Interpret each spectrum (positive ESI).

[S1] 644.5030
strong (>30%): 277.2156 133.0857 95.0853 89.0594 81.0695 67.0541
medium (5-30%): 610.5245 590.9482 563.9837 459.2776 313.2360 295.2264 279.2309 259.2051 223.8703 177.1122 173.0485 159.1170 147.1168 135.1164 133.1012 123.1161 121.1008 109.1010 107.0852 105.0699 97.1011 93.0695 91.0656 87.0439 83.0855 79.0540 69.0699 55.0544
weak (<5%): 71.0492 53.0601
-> Fragments with one fitting formula: 159.1170 C12H15+, 147.1168 C11H15+, 135.1164 C10H15+, 133.1012 C10H13+, 133.0857 C6H13O3+, 123.1161 C9H15+, 121.1008 C9H13+, 109.1010 C8H13+, 107.0852 C8H11+, 105.0699 C8H9+, 97.1011 C7H13+, 95.0853 C7H11+, 93.0695 C7H9+, 89.0594 C4H9O2+, 87.0439 C4H7O2+, 83.0855 C6H11+, 81.0695 C6H9+, 79.0540 C6H7+, 69.0699 C5H9+, 67.0541 C5H7+, 55.0544 C4H7+. Possible markers: 133.0857 (polyethylene glycol unit), 89.0594 (polyethylene glycol unit). Observed at 469 s.

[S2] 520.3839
strong (>30%): 109.1010 [C8H13+] 97.1011 [C7H13+] 95.0854 [C7H11+] 83.0854 [C6H11+] 81.0697 [C6H9+] 75.0440 [C3H7O2+] 69.0697 [C5H9+] 67.0542 [C5H7+] 57.0337 [C3H5O+]
medium (5-30%): 484.5926 470.3529 466.4413 393.3003 [C24H41O4+] 267.2679 [C18H35O+] 249.2573 [C18H33+] 184.0732 151.1483 [C11H19+] 141.9184 137.1321 [C10H17+] 127.0394 [C6H7O3+] 123.1168 [C9H15+] 111.1169 [C8H15+] 104.1066 [C5H14NO+] 103.0390 [C4H7O3+] 97.0282 [C5H5O2+] 93.0697 [C7H9+] 91.0387 [C3H7O3+] 85.1010 [C6H13+] 85.0282 [C4H5O2+] 81.0334 [C5H5O+] 79.0540 [C6H7+] 71.0855 [C5H11+] 69.0334 [C4H5O+] 61.0285 [C2H5O2+] 57.0701 [C4H9+] 55.0544 [C4H7+]
-> Best ion formula, uncertain: C27H54NO8+. Another ion of the same compound would help confirm this. Estimated probability 0.55. Observed at 487 s.

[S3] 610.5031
strong (>30%): 575.4664 [C36H63O5+ (loss of H2O + NH3)] 279.2303 95.0854 [C7H11+] 81.0698 [C6H9+] 67.0542 [C5H7+]
medium (5-30%): 297.2418 [C18H33O3+] 261.2223 243.2103 [C18H27+] 233.9916 163.1118 [C11H15O+] 161.1324 [C12H17+] 159.1172 [C12H15+] 153.0657 147.1165 [C11H15+] 145.1004 [C11H13+] 135.1164 [C10H15+] 133.1007 [C10H13+] 131.0853 [C10H11+] 123.1168 [C9H15+] 121.1011 [C9H13+] 119.0855 [C9H11+] 109.1012 [C8H13+] 109.0643 [C7H9O+] 107.0854 [C8H11+] 105.0696 [C8H9+] 99.0804 [C6H11O+] 97.1009 [C7H13+] 95.9471 93.0698 [C7H9+] 91.0543 [C7H7+] 83.0852 [C6H11+] 83.0487 [C5H7O+] 79.0540 [C6H7+] 69.0698 [C5H9+] 55.0543 [C4H7+]
-> Best ion formula, uncertain: C36H68NO6+. Observed at 515 s.

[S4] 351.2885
strong (>30%): 351.2884 [C22H39O3+ precursor]
medium (5-30%): 333.2789 [C22H37O2+ (loss of H2O)] 179.1432 [C12H19O+] 135.1167 [C10H15+] 123.0803 [C8H11O+] 109.1012 [C8H13+] 107.0853 [C8H11+] 95.0853 [C7H11+] 93.0696 [C7H9+] 83.0854 [C6H11+] 81.0696 [C6H9+] 79.0539 [C6H7+] 69.0699 [C5H9+] 67.0542 [C5H7+] 57.0701 [C4H9+] 55.0544 [C4H7+]
weak (<5%): 275.2125 253.2739 180.1463 167.1425 [C11H19O+] 163.1474 [C12H19+] 158.0989 149.1324 [C11H17+] 123.1167 [C9H15+] 121.1013 [C9H13+] 109.0645 [C7H9O+] 105.0695 [C8H9+] 79.0584 65.0262
-> Tentatively 3,4-Dimethyl-5-pentyl-2-furanundecanoic acid, CCCCCc1oc(CCCCCCCCCCC(=O)O)c(C)c1C or a related isomer (C22H38O3, [M+H]+). Estimated probability 0.61. Observed at 535 s.
Ranked candidates for C22H38O3 [M+H]+: 0.61 3,4-Dimethyl-5-pentyl-2-furanundecanoic acid, CCCCCc1oc(CCCCCCCCCCC(=O)O)c(C)c1C; 0.39 something else

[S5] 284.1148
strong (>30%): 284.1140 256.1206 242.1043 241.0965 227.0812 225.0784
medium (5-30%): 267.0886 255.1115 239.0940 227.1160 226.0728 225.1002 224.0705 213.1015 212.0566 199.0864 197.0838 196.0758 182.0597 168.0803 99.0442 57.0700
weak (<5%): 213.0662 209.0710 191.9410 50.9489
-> Ion C14H14N5O2+, likely [M+H]+ of C14H13N5O2; structure open. Observed at 537 s.

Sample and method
Source: Mus musculus
Mass spectrometer: Q Exactive
Extract: 70% methanol
Material: feces
Genotype: wild type
Study: BAAT knockout mouse metabolome
Keywords: Mouse, bile acid, BAAT
